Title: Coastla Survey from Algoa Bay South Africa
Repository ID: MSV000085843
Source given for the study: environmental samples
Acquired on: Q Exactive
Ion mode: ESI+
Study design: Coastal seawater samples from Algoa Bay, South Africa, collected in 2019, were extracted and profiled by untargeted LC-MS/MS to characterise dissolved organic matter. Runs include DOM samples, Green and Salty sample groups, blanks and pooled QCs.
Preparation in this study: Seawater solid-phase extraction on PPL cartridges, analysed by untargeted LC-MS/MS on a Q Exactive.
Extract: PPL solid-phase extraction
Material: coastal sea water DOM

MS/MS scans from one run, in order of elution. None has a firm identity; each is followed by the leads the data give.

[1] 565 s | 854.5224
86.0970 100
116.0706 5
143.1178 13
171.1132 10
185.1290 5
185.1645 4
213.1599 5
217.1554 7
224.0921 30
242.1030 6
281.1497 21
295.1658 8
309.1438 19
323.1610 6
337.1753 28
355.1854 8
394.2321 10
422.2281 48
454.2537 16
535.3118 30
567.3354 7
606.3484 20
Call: Low-mass fragments fit 171.1132 C8H15N2O2+, 143.1178 C7H15N2O+, 86.0970 C5H12N+.

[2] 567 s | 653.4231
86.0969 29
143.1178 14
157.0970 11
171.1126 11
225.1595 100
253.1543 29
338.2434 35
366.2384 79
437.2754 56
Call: Best ion formula, uncertain: C32H57N6O8+.
Structure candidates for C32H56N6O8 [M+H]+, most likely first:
C=C(C)C(=O)NC(CC(C)C)C(=O)NC(C)C(=O)NC(CC(C)C)C(=O)NC(C)C(=O)NC(CC(C)C)C(=O)NC(C)C(=O)OC: 0.14
other: 0.86

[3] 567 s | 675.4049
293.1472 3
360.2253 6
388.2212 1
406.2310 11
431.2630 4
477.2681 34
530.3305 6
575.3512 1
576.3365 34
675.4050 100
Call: Best ion formula, uncertain: C32H56N6NaO8+. Another ion of the same compound would help confirm this.

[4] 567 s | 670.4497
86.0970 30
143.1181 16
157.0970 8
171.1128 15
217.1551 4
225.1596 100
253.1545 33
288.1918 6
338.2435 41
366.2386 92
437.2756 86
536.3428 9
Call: Best ion formula, uncertain: C32H60N7O8+. Another ion of the same compound would help confirm this.

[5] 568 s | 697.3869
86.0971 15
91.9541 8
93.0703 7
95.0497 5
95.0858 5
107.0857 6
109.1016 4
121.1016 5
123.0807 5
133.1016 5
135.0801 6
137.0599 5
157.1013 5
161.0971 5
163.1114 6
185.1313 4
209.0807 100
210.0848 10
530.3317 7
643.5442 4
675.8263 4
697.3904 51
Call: Low-mass fragments fit 107.0857 C8H11+, 95.0858 C7H11+, 95.0497 C6H7O+, 93.0703 C7H9+, 86.0971 C5H12N+.

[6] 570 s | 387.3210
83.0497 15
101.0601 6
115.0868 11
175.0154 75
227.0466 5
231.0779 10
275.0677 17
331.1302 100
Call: The ion is C21H43N2O4+. Much of the strong signal is not assigned to this ion.

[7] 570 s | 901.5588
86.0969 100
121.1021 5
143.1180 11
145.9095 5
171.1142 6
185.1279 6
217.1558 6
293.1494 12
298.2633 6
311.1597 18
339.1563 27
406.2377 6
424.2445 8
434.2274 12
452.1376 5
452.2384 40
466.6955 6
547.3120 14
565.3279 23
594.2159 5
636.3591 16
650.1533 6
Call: Low-mass fragments fit 143.1180 C7H15N2O+, 86.0969 C5H12N+.

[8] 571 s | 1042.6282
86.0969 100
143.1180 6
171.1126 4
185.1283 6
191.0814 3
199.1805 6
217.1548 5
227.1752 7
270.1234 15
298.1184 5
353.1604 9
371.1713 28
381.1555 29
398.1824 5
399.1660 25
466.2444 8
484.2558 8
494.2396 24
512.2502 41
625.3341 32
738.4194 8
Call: Low-mass fragments fit 143.1180 C7H15N2O+, 86.0969 C5H12N+.

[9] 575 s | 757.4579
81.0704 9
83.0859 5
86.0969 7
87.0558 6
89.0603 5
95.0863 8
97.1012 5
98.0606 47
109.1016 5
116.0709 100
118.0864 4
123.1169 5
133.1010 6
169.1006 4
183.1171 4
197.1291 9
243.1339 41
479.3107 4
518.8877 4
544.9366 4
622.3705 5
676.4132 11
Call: Low-mass fragments fit 116.0709 C5H10NO2+, 98.0606 C5H8NO+, 95.0863 C7H11+, 86.0969 C5H12N+, 81.0704 C6H9+.

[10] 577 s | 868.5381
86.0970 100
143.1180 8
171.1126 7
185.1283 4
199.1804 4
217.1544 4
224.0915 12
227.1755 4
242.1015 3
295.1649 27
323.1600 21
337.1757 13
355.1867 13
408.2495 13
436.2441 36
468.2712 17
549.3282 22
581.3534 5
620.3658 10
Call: Low-mass fragments fit 143.1180 C7H15N2O+, 86.0970 C5H12N+.

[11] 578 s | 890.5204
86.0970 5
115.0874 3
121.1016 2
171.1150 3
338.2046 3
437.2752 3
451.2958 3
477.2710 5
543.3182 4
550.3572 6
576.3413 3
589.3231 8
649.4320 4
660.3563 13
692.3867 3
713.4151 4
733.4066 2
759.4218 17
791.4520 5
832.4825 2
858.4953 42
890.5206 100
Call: Mass differences fit CH4O to 858.4953. Low-mass fragments fit 121.1016 C9H13+, 115.0874 C5H11N2O+, 86.0970 C5H12N+.

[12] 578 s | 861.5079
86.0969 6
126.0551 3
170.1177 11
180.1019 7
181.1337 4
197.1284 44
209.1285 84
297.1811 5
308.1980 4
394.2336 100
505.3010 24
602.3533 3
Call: Low-mass fragments fit 170.1177 C9H16NO2+, 86.0969 C5H12N+.

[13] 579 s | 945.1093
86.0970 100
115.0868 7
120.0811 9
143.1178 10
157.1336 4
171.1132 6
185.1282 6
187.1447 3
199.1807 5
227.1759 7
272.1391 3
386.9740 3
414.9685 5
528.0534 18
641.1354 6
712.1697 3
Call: Low-mass fragments fit 171.1132 C8H15N2O2+, 143.1178 C7H15N2O+, 120.0811 C8H10N+, 115.0868 C5H11N2O+, 86.0970 C5H12N+.

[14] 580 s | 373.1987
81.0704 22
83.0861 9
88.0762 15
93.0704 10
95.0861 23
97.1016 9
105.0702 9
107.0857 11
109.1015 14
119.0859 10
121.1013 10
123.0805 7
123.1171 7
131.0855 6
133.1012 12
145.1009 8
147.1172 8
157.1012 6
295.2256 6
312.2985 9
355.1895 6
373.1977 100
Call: Mass differences fit H2O to 355.1895. Likely formula C20H30O5 ([M+Na]+, ion C20H30NaO5+).

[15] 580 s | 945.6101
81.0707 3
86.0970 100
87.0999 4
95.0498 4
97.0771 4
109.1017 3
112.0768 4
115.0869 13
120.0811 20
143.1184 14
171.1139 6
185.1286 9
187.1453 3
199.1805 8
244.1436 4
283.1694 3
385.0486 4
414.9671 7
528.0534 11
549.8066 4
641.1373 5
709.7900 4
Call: Low-mass fragments fit 143.1184 C7H15N2O+, 120.0811 C8H10N+, 115.0869 C5H11N2O+, 86.0970 C5H12N+.

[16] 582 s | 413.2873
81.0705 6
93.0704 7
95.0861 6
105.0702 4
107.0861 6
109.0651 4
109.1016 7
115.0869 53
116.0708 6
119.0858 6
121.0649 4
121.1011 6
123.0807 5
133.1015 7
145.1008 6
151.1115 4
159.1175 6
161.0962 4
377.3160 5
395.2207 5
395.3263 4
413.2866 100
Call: Low-mass fragments fit 133.1015 C10H13+, 116.0708 C5H10NO2+, 115.0869 C5H11N2O+, 109.1016 C8H13+, 93.0704 C7H9+. Formula candidates: C19H37N6O4+ (score 0.11, explains 83%).

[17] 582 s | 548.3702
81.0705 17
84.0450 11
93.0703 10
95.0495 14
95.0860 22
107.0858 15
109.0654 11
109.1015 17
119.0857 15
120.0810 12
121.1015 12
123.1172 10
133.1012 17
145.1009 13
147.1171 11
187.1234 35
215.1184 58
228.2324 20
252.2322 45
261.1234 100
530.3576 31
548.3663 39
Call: Low-mass fragments fit 133.1012 C10H13+, 119.0857 C9H11+, 109.1015 C8H13+, 95.0860 C7H11+, 81.0705 C6H9+. Formula candidates: C30H50N3O6+ (score 0.33, explains 94%).

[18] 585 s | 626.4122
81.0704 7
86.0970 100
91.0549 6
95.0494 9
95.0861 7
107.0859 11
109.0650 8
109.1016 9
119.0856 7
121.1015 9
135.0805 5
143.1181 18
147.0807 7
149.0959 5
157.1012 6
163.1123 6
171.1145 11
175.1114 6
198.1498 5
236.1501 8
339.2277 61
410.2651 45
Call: Best ion formula, uncertain: C31H56N5O8+.

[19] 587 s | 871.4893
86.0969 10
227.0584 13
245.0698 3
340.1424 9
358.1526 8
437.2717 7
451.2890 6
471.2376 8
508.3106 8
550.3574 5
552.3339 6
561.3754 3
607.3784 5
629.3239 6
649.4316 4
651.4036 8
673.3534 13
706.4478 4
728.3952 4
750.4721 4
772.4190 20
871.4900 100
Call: Low-mass fragments fit 86.0969 C5H12N+.

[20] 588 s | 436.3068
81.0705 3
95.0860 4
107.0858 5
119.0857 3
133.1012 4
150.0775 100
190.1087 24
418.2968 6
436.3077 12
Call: Peaks explained: 190.1087 C9H12N5+, 150.0775 C6H8N5+. Likely formula C26H38N5O ([M]+, ion C26H38N5O+).

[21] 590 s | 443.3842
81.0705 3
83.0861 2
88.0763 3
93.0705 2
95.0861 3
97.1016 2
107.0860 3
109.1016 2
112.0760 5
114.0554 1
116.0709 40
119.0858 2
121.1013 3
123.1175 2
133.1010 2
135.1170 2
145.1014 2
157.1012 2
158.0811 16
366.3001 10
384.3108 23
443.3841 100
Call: Mass differences fit C3H9N to 384.3108. Formula candidates: C25H51N2O4+ (score 0.82, explains 100%). The first would be C25H50N2O4 as [M+H]+. Assuming C25H51N2O4+: assigned ions: 384.3108 C22H42NO4+, 366.3001 C22H40NO3+, 158.0811 C7H12NO3+, 116.0709 C5H10NO2+, 112.0760 C6H10NO+, 107.0860 C8H11+.

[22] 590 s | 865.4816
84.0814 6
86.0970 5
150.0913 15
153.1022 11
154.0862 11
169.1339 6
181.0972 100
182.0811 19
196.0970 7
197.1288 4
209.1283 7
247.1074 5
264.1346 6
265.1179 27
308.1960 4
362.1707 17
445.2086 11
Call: Low-mass fragments fit 169.1339 C9H17N2O+, 150.0913 C9H12NO+, 86.0970 C5H12N+, 84.0814 C5H10N+.
